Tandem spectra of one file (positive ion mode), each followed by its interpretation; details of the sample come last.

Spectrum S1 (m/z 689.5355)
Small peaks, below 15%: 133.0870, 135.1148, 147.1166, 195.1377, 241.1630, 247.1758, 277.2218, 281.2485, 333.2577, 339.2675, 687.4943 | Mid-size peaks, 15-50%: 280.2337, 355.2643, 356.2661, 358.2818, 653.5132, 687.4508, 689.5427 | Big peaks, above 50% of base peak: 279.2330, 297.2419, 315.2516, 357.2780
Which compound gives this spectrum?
Best ion formula, uncertain: C42H73O7+. RT 10.4 min.
Assigned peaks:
- 147.1166 C11H15+
- 195.1377 C12H19O2+
- 297.2419 C18H33O3+
- 315.2516 C18H35O4+
- 333.2577 C25H33+
- 339.2675 C24H35O+
- 357.2780 C24H37O2+
- 653.5132 C42H69O5+
- 689.5427 C42H73O7+ precursor

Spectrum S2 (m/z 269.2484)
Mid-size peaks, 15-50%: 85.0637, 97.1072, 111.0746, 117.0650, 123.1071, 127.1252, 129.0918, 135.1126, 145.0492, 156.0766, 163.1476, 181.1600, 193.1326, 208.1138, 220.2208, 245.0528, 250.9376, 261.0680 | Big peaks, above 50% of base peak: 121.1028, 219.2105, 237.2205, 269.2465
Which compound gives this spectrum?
Composition C17H33O2+; not identified further. This scan alone may not settle the call. Some main peaks are unassigned, so the spectrum may be mixed. RT 8.7 min.

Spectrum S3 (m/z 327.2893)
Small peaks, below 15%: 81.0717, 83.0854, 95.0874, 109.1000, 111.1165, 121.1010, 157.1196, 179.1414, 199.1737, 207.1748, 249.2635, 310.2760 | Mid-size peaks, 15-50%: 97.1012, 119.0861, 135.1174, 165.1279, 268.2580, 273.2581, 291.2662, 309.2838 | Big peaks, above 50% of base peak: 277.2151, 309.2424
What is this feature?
Composition C20H39O3+; not identified further. Some main peaks are unassigned, so the spectrum may be mixed. RT 8.4 min.

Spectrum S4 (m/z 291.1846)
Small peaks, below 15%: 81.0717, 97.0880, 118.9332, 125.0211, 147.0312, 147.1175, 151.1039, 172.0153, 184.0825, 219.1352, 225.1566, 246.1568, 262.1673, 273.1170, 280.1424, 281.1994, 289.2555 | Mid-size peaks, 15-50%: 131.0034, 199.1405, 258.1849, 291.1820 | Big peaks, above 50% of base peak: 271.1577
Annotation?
Unassigned. RT 8.7 min.

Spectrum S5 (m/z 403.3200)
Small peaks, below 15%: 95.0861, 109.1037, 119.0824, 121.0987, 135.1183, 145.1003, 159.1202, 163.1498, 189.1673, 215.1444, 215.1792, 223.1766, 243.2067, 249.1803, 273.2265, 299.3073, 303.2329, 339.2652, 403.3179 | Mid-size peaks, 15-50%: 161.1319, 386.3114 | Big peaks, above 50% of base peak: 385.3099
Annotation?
Composition C26H43O3+; not identified further. This scan alone may not settle the call. RT 8.4 min.
Assigned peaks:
- 95.0861 C7H11+
- 145.1003 C11H13+
- 161.1319 C12H17+
- 215.1792 C16H23+
- 385.3099 C26H41O2+
- 403.3179 C26H43O3+ precursor

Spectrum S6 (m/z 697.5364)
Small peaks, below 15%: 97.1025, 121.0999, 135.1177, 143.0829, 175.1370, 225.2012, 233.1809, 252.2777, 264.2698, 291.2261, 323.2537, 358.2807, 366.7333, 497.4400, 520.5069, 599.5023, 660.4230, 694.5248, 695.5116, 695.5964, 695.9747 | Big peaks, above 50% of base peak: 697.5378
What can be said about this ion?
Best ion formula, uncertain: C42H74NaO6+. Another ion of the same compound would help confirm this. RT 12.3 min.

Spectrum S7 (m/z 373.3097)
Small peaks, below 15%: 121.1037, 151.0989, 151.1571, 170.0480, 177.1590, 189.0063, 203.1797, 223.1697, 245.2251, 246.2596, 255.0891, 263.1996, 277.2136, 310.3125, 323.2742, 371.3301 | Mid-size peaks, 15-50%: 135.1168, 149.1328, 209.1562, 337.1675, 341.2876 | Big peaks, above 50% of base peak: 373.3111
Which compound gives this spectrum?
Composition C25H41O2+; not identified further. RT 9.5 min.

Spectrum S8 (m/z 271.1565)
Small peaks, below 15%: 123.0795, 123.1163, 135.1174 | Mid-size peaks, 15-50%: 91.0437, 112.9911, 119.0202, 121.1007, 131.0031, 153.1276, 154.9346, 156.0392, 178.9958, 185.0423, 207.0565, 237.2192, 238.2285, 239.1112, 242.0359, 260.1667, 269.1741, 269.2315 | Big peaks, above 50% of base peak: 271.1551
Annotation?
Low-mass fragments fit 153.1276 C10H17O+, 123.1163 C9H15+, 121.1007 C9H13+. RT 8.7 min.

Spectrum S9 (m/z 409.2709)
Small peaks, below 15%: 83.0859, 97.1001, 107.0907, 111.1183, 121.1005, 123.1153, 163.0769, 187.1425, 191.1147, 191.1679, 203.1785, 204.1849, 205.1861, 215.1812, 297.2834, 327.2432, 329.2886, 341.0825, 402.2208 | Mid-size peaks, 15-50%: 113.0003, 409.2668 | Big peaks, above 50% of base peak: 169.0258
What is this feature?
Low-mass fragments fit 121.1005 C9H13+, 83.0859 C6H11+. RT 9.2 min.

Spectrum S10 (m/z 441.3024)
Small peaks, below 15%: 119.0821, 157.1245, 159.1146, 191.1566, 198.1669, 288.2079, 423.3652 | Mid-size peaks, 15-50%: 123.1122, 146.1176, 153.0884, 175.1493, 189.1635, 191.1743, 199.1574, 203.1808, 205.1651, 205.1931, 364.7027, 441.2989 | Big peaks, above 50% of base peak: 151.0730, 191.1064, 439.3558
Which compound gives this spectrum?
Low-mass fragments fit 146.1176 C7H16NO2+. RT 9.1 min.

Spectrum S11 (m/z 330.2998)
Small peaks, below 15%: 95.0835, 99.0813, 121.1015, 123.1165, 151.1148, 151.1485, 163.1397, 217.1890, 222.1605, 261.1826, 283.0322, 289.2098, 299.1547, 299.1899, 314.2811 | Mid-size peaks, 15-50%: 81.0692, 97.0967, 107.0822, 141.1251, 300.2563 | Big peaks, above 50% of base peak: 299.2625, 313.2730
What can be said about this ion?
Best ion formula, uncertain: C19H40NO3+. Some main peaks are unassigned, so the spectrum may be mixed. RT 9.9 min.

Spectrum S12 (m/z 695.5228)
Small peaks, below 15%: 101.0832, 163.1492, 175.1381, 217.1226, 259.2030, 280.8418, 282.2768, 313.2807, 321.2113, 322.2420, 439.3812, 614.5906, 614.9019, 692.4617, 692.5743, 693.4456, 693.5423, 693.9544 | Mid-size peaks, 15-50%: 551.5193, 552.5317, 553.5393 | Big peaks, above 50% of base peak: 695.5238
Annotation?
Best ion formula, uncertain: C42H72NaO6+. Another ion of the same compound would help confirm this. RT 11.9 min.

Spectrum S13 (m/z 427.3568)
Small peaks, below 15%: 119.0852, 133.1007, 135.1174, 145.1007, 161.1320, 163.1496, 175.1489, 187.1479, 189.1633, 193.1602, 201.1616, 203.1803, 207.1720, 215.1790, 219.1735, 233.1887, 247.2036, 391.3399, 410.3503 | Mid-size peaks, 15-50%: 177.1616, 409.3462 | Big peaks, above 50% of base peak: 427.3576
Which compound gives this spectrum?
Ion C29H47O2+, likely [M+H]+ of C29H46O2; structure open. RT 9.7 min.
Assigned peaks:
- 119.0852 C9H11+
- 133.1007 C10H13+
- 135.1174 C10H15+
- 145.1007 C11H13+
- 161.1320 C12H17+
- 175.1489 C13H19+
- 187.1479 C14H19+
- 189.1633 C14H21+
- 215.1790 C16H23+
- 219.1735 C15H23O+
- 409.3462 C29H45O+

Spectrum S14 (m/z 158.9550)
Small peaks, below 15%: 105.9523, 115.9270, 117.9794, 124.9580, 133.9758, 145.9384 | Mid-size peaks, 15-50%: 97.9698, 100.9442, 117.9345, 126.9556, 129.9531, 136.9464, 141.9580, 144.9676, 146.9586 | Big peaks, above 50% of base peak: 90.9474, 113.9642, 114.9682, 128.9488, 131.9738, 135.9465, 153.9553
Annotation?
Reads as inorganic or metal-containing ion. RT 15.0 min.

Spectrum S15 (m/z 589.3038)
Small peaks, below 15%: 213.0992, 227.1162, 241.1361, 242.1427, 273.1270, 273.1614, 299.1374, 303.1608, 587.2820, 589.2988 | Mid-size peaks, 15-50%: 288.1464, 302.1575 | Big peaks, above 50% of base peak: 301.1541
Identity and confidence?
Ion C33H41N4O6+, likely [M+H]+ of C33H40N4O6; structure open. RT 11.0 min.
Chance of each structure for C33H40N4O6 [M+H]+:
- CCC1=C(C)C(=Cc2[nH]c(Cc3[nH]c(C=C4NC(=O)C(CC)=C4C)c(C)c3CCC(=O)O)c(CCC(=O)O)c2C)NC1=O (0.25)
- CCC1=C(C)C(=Cc2[nH]c(Cc3[nH]c(C=C4NC(=O)C(C)=C4CC)c(C)c3CCC(=O)O)c(CCC(=O)O)c2C)NC1=O (0.20)
- CCC1=C(C)C(=O)N=C1Cc1[nH]c(Cc2[nH]c(CC3=NC(=O)C(C)=C3CC)c(C)c2CCC(=O)O)c(CCC(=O)O)c1C (0.06)
- CCC1=C(C)C(=O)NC1=Cc1[nH]c(Cc2[nH]c(CC3=NC(=O)C(C)=C3CC)c(CCC(=O)O)c2C)c(C)c1CCC(=O)O (0.04)
- not listed (0.45)
Assigned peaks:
- 273.1270 C20H17O+
- 288.1464 C16H20N2O3+•
- 301.1541 C17H21N2O3+
- 589.2988 C33H41N4O6+ precursor

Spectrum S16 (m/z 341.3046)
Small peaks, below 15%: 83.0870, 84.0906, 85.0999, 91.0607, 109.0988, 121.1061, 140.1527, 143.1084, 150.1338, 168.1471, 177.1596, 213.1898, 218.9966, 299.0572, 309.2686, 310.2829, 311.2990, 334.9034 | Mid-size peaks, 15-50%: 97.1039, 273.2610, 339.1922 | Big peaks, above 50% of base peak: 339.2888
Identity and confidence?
Best ion formula, uncertain: C21H41O3+. RT 9.9 min.

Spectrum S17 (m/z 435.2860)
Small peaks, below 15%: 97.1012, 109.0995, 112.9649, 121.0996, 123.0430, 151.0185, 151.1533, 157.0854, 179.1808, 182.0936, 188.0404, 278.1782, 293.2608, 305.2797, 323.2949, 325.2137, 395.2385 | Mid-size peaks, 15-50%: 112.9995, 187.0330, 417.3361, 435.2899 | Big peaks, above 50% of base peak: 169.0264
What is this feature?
Best ion formula, uncertain: C22H44O6P+. Another ion of the same compound would help confirm this. RT 9.8 min.
Assigned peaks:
- 97.1012 C7H13+
- 112.9995 CH6O4P+
- 123.0430 C7H7O2+
- 157.0854 C8H13O3+
- 169.0264 C4H10O5P+
- 323.2949 C21H39O2+
- 325.2137 C15H34O5P+
- 435.2899 C22H44O6P+ precursor

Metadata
Source: Mus musculus
Acquired on: maXis
Sample: treatment: saline control; material: cecum
Dataset: CalTech murine model autism study
Keywords: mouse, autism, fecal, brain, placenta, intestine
